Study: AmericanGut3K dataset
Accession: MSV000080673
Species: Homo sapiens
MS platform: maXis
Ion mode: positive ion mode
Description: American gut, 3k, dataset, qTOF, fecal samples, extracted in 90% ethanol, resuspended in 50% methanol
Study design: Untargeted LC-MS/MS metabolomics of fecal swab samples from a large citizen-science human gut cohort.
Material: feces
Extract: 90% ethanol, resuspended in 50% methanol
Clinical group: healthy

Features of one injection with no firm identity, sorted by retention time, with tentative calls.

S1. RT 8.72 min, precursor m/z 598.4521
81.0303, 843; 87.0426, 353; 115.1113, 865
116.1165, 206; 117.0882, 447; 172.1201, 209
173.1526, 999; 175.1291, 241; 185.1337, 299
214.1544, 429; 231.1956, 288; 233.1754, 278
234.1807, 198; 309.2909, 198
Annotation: Best ion formula, uncertain: C30H64NO10+. A better scan would help confirm this.

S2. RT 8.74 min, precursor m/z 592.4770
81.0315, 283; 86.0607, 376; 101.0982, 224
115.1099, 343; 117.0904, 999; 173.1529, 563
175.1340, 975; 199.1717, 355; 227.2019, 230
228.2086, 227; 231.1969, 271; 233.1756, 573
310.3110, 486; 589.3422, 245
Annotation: Best ion formula, uncertain: C32H66NO8+. A better scan would help confirm this.

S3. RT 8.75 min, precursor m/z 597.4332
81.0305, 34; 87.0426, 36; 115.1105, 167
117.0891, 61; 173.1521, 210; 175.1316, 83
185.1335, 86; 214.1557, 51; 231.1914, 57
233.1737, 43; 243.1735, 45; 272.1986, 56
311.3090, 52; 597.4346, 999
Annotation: Best ion formula, uncertain: C32H62NaO8+. This ion alone may not settle the call.
Annotated peaks: 81.0305 C3H6NaO+; 115.1105 C7H15O+; 173.1521 C10H21O2+; 175.1316 C9H19O3+; 233.1737 C12H25O4+; 243.1735 C17H23O+; 597.4346 precursor

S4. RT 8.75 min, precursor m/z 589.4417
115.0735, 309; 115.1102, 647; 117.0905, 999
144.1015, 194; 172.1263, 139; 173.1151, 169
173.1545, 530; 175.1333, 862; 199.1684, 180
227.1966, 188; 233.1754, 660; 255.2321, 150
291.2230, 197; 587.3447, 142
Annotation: Best ion formula, uncertain: C36H61O6+. A better scan would help confirm this.

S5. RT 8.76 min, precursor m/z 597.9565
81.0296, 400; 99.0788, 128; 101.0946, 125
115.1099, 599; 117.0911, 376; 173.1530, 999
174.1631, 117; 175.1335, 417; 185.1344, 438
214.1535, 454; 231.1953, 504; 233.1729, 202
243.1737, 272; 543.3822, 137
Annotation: Low-mass fragments fit 117.0911 C6H13O2+.

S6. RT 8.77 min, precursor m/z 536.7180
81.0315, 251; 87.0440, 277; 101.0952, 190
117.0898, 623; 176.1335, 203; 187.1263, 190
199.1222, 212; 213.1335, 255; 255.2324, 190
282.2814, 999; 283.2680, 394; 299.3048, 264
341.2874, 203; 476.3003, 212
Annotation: Low-mass fragments fit 87.0440 C4H7O2+.

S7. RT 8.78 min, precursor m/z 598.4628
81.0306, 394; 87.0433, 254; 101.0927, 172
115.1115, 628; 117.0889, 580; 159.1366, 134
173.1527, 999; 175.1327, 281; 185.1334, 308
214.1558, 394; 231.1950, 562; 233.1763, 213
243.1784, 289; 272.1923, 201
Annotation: Low-mass fragments fit 87.0433 C4H7O2+.

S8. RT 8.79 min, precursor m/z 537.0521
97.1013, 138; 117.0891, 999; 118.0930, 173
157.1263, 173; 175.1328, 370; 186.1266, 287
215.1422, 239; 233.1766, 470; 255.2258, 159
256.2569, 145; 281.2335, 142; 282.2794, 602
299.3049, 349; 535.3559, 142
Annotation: Low-mass fragments fit 97.1013 C7H13+.

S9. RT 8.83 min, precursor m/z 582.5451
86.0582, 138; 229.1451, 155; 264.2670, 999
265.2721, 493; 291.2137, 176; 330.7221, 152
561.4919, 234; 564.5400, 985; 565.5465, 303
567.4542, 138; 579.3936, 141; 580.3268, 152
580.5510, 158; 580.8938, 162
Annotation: Probably Cer 36:1;O3, C36H71NO4, as [M+H]+.

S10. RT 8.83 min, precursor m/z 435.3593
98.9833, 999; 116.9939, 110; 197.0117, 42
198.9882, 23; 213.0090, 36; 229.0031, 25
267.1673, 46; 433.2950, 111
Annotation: Tentatively Tris(2-ethylhexyl)phosphate, CCCCC(CC)COP(=O)(OCC(CC)CCCC)OCC(CC)CCCC (C24H51O4P, [M+H]+). Likely class: Organic phosphoric acids and derivatives. A better scan would help confirm this.
Annotated peaks: 98.9833 H4O4P+
Candidates for C24H51O4P [M+H]+, with the chance of each: Tris(2-ethylhexyl)phosphate, CCCCC(CC)COP(=O)(OCC(CC)CCCC)OCC(CC)CCCC: 62%; dodecyl dihexyl phosphate, CCCCCCCCCCCCOP(=O)(OCCCCCC)OCCCCCC: 7%; trioctyl phosphate, CCCCCCCCOP(=O)(OCCCCCCCC)OCCCCCCCC: 5%; didodecyl hydrogen phosphate, CCCCCCCCCCCCOP(=O)(O)OCCCCCCCCCCCC: 3%; something else: 23%

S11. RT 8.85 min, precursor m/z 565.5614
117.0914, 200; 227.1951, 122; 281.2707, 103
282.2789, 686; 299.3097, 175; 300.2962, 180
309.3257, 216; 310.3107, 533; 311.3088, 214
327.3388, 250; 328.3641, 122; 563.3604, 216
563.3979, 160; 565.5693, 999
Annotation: Low-mass fragments fit 117.0914 C6H13O2+.

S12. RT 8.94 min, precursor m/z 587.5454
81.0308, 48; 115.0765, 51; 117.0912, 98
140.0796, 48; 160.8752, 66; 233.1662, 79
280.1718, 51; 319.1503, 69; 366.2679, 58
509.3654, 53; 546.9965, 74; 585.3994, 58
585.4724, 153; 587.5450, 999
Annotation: Low-mass fragments fit 117.0912 C6H13O2+.

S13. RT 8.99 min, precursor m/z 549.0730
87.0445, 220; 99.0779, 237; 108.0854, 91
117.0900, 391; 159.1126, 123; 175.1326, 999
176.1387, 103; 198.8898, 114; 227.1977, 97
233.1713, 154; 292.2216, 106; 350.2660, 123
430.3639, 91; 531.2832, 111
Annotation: Low-mass fragments fit 87.0445 C4H7O2+.

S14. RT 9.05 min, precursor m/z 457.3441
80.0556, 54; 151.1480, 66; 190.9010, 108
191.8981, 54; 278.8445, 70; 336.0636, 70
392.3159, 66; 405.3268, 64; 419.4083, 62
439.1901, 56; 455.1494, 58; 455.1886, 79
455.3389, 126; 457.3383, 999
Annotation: Best ion formula, uncertain: C28H45N2O3+. A better scan would help confirm this.

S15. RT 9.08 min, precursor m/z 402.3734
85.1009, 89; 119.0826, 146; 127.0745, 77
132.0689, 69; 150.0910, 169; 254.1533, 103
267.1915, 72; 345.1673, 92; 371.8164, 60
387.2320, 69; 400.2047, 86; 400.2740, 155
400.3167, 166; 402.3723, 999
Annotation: Best ion formula, uncertain: C27H48NO+. A better scan would help confirm this.

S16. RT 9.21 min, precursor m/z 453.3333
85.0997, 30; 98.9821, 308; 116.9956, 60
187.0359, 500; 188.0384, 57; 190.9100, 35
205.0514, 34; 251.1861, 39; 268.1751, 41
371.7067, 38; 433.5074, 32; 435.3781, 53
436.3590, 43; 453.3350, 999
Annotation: Best ion formula, uncertain: C30H45O3+. A better scan would help confirm this.

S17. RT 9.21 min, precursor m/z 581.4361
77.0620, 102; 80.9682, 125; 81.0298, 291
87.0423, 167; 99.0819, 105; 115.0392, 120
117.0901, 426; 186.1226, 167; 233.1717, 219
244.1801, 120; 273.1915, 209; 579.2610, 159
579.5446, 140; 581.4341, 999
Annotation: Best ion formula, uncertain: C32H62NaO7+. A better scan would help confirm this.

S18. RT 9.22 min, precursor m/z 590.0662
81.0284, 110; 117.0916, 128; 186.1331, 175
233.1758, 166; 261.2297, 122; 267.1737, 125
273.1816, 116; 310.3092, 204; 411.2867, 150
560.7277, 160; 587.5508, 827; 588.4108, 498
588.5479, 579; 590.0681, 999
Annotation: Reads as inorganic or metal-containing ion. A better scan would help confirm this.

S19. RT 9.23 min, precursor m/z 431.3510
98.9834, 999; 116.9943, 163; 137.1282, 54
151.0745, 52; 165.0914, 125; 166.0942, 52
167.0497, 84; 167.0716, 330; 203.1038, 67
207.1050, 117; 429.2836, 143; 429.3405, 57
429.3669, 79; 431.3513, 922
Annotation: Composition C28H47O3+; not identified further. A better scan would help confirm this. Some main peaks are unassigned, so the spectrum may be mixed.

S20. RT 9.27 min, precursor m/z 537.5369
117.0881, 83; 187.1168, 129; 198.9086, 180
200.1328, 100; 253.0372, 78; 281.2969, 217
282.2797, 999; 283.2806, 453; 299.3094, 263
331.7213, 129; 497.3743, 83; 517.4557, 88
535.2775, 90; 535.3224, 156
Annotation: Best ion formula, uncertain: C34H69N2O2+.

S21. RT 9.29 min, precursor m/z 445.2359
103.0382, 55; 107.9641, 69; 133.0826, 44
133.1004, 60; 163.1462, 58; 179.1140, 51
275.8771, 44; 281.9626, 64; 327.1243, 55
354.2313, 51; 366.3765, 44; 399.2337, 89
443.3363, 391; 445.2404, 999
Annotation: Low-mass fragments fit 133.1004 C10H13+, 103.0382 C4H7O3+.

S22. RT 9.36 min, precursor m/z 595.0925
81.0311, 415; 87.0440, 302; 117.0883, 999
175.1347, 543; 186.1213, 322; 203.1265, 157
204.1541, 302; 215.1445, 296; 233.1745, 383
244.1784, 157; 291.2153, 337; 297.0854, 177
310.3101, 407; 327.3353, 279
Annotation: Low-mass fragments fit 87.0440 C4H7O2+.

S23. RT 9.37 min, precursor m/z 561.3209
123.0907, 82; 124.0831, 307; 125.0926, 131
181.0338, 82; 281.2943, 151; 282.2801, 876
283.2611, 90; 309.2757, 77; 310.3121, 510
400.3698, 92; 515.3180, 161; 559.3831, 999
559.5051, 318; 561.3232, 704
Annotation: Low-mass fragments fit 123.0907 C7H11N2+.

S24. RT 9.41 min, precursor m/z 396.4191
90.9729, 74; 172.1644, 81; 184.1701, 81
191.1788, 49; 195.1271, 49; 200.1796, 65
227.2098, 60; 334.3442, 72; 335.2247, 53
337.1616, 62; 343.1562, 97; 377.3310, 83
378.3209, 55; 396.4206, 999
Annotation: Best ion formula, uncertain: C26H54NO+. A better scan would help confirm this.

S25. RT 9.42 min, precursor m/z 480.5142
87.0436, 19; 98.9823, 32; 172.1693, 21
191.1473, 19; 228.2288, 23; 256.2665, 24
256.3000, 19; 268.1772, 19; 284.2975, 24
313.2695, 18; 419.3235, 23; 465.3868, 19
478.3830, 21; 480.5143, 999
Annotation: Best ion formula, uncertain: C32H66NO+. A better scan would help confirm this.

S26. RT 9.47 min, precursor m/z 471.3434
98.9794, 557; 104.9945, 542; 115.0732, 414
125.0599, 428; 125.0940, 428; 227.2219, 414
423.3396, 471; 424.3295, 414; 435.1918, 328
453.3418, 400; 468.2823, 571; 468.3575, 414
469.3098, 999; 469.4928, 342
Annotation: Neutral losses: CH4S to 423.3396. Low-mass fragments fit 125.0599 C7H9O2+.

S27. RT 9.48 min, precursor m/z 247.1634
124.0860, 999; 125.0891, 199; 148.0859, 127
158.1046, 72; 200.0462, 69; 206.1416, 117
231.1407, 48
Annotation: Best ion formula, uncertain: C11H23N2O4+. A better scan would help confirm this. Some main peaks are unassigned, so the spectrum may be mixed.

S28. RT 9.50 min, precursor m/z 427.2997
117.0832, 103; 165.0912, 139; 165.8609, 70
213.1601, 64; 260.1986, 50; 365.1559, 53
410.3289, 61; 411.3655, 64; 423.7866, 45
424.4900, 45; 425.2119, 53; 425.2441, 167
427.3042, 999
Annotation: Best ion formula, uncertain: C22H44NaO6+. A better scan would help confirm this.

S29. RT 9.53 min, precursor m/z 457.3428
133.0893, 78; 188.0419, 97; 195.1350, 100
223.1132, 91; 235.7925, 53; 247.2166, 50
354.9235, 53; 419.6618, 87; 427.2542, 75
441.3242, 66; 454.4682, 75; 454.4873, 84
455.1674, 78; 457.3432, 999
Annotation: Best ion formula, uncertain: C28H45N2O3+. A better scan would help confirm this.
